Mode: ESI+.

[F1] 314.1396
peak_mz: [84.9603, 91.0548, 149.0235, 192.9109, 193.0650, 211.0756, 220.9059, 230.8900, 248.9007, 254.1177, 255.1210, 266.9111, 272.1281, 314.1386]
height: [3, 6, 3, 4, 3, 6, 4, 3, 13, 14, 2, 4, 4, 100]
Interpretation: C18H20NO4+; most likely C18H19NO4 as [M+H]+. No structure assigned. It comes off at 3.4 min.

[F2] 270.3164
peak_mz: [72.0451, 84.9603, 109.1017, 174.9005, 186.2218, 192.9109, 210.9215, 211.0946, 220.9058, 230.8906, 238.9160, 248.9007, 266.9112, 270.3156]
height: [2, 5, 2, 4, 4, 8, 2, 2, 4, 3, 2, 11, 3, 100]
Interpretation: Ion formula probably C18H40N+. It comes off at 3.5 min.

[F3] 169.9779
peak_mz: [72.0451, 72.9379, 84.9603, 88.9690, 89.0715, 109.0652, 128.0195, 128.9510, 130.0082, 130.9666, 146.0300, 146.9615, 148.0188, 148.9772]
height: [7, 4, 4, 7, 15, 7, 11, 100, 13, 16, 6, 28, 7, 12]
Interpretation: Reads as iron adduct ion (FeC4H6N2O2+). It comes off at 3.5 min.

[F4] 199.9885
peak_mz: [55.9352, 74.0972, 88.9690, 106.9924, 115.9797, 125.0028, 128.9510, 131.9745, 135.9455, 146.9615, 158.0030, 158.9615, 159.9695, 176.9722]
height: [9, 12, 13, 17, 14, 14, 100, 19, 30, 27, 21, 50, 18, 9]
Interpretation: Likely inorganic or metal-containing ion. It comes off at 3.5 min.

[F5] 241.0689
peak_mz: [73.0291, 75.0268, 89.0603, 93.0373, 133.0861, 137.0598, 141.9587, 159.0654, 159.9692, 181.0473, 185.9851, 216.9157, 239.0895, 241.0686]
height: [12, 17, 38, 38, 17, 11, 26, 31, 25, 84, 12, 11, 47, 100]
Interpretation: [M+Na]+ of C9H14O6; a weak lead is triacetin, CC(=O)OCC(COC(C)=O)OC(C)=O or something close to it. It comes off at 3.5 min.

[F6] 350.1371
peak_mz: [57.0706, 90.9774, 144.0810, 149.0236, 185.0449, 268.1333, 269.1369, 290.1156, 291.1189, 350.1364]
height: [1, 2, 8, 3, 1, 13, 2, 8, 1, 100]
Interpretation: Likely 6-Monoacetylmorphine, CC(=O)OC1C=CC2C3Cc4ccc(O)c5c4C2(CCN3C)C1O5 (C19H21NO4, [M+Na]+). It comes off at 3.5 min.
Peak formulas, by exact mass: 57.0706 C4H9+ | 144.0810 C10H10N+ | 149.0236 C8H5O3+ | 268.1333 C17H18NO2+ | 290.1156 C17H17NNaO2+ | 350.1364 precursor
Ranked candidates for C19H21NO4 [M+Na]+: 6-Monoacetylmorphine, CC(=O)OC1C=CC2C3Cc4ccc(O)c5c4C2(CCN3C)C1O5: 77% | not listed: 23%

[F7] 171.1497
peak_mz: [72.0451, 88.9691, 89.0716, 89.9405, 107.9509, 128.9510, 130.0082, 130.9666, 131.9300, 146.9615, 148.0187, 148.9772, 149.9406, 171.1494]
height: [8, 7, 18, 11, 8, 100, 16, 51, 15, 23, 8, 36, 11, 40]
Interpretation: Ion formula probably C9H19N2O+. This spectrum alone may not be enough to confirm it. Some main peaks are unassigned, so the spectrum may be mixed. It comes off at 3.5 min.

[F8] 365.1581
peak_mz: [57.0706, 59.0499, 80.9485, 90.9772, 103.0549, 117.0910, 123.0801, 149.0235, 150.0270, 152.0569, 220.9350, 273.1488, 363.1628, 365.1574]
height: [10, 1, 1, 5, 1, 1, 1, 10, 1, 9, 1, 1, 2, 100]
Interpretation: The ion is C14H30KO8+. Another ion of the same compound would help confirm this. It comes off at 3.5 min.

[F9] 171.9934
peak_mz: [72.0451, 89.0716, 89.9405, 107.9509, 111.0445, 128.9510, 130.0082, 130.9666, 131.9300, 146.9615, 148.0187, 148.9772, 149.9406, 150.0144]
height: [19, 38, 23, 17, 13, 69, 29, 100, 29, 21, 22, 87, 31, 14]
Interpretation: Reads as iron adduct ion (FeC4H8N2O2+). It comes off at 3.5 min.

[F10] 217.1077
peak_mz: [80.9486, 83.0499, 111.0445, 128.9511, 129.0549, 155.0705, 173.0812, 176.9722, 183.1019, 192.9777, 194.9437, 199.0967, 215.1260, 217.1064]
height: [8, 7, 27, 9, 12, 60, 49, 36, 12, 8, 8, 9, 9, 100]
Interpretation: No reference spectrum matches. No confident formula. Neutral losses: H2O to 199.0967. By mass alone: 155.0705 C8H11O3+, 129.0549 C6H9O3+, 111.0445 C6H7O2+, 83.0499 C5H7O+. It comes off at 3.5 min.

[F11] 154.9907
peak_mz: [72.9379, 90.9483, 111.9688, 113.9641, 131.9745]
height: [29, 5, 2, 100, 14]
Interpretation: Likely inorganic or metal-containing ion. It comes off at 3.5 min.

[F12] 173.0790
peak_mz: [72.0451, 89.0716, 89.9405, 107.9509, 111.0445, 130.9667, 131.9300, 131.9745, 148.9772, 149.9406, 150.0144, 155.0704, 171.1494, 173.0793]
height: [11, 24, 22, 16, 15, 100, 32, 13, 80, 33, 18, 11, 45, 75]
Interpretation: Ion formula probably C6H14NaO4+. This spectrum alone may not be enough to confirm it. Some main peaks are unassigned, so the spectrum may be mixed. It comes off at 3.5 min.

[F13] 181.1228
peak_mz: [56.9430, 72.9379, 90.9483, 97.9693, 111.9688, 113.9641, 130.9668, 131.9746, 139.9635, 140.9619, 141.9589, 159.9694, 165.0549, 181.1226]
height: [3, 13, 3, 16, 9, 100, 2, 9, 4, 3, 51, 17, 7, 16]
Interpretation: Ion formula probably C11H17O2+. This spectrum alone may not be enough to confirm it. Some main peaks are unassigned, so the spectrum may be mixed. It comes off at 3.5 min.

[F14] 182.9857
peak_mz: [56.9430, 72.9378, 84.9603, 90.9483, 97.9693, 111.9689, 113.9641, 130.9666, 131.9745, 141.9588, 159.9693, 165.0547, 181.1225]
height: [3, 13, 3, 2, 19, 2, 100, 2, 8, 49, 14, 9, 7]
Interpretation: Likely inorganic or metal-containing ion. It comes off at 3.5 min.

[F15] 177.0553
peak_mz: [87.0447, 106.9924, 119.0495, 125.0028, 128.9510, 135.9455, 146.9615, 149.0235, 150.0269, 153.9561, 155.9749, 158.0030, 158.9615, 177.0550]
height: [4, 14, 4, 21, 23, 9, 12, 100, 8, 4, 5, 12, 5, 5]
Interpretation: Ion formula probably C10H9O3+. Possibly formed in the source. It comes off at 3.5 min.
Peak formulas, by exact mass: 149.0235 C8H5O3+ | 177.0550 precursor

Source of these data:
MS platform: Q Exactive HF-X
Study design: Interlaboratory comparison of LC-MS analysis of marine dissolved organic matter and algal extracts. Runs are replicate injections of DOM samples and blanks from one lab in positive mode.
Method: positive mode, MS2, Q Exactive HF-X
Run type: blank
Project: DOM Interlab-LCMS 2021 - lab 18
